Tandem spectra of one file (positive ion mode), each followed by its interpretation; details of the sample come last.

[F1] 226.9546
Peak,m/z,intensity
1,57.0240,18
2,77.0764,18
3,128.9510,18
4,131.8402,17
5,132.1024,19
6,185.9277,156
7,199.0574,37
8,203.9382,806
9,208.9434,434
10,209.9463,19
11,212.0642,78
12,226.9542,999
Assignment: Reads as inorganic or metal-containing ion. Estimated probability 0.80. Observed at 15.0 min.

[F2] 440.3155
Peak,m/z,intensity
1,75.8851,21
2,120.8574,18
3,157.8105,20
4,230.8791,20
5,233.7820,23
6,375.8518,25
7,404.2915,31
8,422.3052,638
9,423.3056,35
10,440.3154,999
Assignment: Likely formula C28H41NO3 ([M+H]+, ion C28H42NO3+). This scan alone may not settle the call. Estimated probability 0.79. Observed at 5.2 min.
Assigned peaks: 440.3154 precursor; 422.3052 C28H40NO2+

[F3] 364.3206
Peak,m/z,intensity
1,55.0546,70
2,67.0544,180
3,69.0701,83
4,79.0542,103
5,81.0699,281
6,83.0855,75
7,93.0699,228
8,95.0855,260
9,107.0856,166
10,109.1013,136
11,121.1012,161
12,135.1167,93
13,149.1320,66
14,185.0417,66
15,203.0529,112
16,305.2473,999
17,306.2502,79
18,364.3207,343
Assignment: Likely formula C23H42NO2 ([M]+, ion C23H42NO2+). Class: Organonitrogen compounds. Estimated probability 0.86. Observed at 6.5 min.
Assigned peaks: 364.3207 precursor; 305.2473 C20H33O2+; 149.1320 C11H17+; 135.1167 C10H15+; 121.1012 C9H13+; 109.1013 C8H13+; 107.0856 C8H11+; 95.0855 C7H11+; 93.0699 C7H9+; 83.0855 C6H11+; 81.0699 C6H9+; 79.0542 C6H7+; 69.0701 C5H9+; 67.0544 C5H7+; 55.0546 C4H7+

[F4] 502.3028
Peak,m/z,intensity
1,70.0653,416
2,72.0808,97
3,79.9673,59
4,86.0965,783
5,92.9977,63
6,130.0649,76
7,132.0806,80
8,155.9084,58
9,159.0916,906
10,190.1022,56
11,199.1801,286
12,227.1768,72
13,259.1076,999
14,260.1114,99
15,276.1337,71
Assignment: Best ion formula, uncertain: C26H40N5O5+. Estimated probability 0.65. Observed at 3.7 min.
Assigned peaks: 276.1337 C14H18N3O3+; 259.1076 C14H15N2O3+; 199.1801 C11H23N2O+; 159.0916 C10H11N2+; 132.0806 C9H10N+; 130.0649 C9H8N+; 86.0965 C5H12N+; 72.0808 C4H10N+; 70.0653 C4H8N+

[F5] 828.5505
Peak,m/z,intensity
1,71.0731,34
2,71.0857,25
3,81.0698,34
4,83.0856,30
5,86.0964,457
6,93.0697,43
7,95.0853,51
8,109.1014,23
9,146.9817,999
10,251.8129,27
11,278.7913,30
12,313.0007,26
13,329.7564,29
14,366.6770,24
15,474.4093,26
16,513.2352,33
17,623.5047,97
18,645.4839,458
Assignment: Likely formula C46H80NO8P ([M+Na]+, ion C46H80NNaO8P+). Class: Glycerophospholipids. Estimated probability 0.86. Observed at 8.2 min.
Assigned peaks: 623.5047 C41H67O4+; 146.9817 C2H5NaO4P+; 95.0853 C7H11+; 93.0697 C7H9+; 86.0964 C5H12N+

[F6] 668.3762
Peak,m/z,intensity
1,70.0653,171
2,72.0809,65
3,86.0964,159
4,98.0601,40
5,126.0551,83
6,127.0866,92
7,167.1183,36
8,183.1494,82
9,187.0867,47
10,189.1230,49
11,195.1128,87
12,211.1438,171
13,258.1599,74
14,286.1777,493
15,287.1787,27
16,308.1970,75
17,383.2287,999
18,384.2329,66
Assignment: Best ion formula, uncertain: C34H50N7O7+. Estimated probability 0.81. Observed at 3.6 min.
Assigned peaks: 383.2287 C18H31N4O5+; 308.1970 C16H26N3O3+; 286.1777 C14H20N7+; 258.1599 C15H20N3O+; 211.1438 C11H19N2O2+; 195.1128 C10H15N2O2+; 189.1230 C8H17N2O3+; 187.0867 C11H11N2O+; 183.1494 C10H19N2O+; 127.0866 C6H11N2O+; 126.0551 C6H8NO2+; 86.0964 C5H12N+; 72.0809 C4H10N+; 70.0653 C4H8N+

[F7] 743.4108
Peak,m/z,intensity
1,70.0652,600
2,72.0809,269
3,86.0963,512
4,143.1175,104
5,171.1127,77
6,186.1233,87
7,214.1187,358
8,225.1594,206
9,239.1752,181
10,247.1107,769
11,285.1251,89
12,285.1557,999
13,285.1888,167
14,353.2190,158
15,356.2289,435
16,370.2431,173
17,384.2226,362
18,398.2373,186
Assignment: Best ion formula, uncertain: C36H55N8O9+. This scan alone may not settle the call. Estimated probability 0.62. Observed at 3.6 min.
Assigned peaks: 384.2226 C16H34NO9+; 370.2431 C16H36NO8+; 356.2289 C16H30N5O4+; 285.1888 C8H25N6O5+; 285.1557 C12H21N4O4+; 239.1752 C13H23N2O2+; 225.1594 C12H21N2O2+; 214.1187 C9H16N3O3+; 186.1233 C8H16N3O2+; 171.1127 C8H15N2O2+; 143.1175 C7H15N2O+; 86.0963 C5H12N+; 72.0809 C4H10N+; 70.0652 C4H8N+

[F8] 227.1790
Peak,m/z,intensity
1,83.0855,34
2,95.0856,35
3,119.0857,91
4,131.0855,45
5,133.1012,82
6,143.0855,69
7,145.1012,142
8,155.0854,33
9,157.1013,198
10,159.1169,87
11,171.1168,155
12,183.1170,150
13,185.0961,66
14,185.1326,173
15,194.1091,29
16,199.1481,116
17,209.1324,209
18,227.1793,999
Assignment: The ion is C17H23+. Estimated probability 1.00. Observed at 5.7 min.
Assigned peaks: 227.1793 precursor; 199.1481 C15H19+; 185.1326 C14H17+; 183.1170 C14H15+; 171.1168 C13H15+; 159.1169 C12H15+; 157.1013 C12H13+; 155.0854 C12H11+; 145.1012 C11H13+; 143.0855 C11H11+; 133.1012 C10H13+; 131.0855 C10H11+; 119.0857 C9H11+; 95.0856 C7H11+; 83.0855 C6H11+

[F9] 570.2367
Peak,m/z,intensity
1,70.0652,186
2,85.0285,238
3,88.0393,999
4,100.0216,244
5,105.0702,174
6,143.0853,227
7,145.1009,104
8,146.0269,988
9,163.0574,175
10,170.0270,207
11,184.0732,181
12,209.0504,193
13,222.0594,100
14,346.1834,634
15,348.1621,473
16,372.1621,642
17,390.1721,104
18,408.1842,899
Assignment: Precursor loses C6H10O5 to 408.1842. Ranked ion formulas (unconfirmed): C27H40NO10S+ 0.76. If C27H40NO10S+: fragments: 408.1842 C21H30NO5S+, 390.1721 C21H28NO4S+, 372.1621 C21H26NO3S+, 348.1621 C19H26NO3S+, 346.1834 C20H28NO2S+, 170.0270 C7H8NO2S+, 163.0574 C10H11S+, 145.1009 C11H13+, 143.0853 C11H11+, 105.0702 C8H9+, 85.0285 C4H5O2+. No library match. Observed at 4.1 min.

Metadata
Organism listed for the study: Mammalia
Mass spectrometer: Q Exactive
Method: LC-MS/MS, Q Exactive, DDA
Material: in vitro digested food
Extract: 50% methanol
Dataset: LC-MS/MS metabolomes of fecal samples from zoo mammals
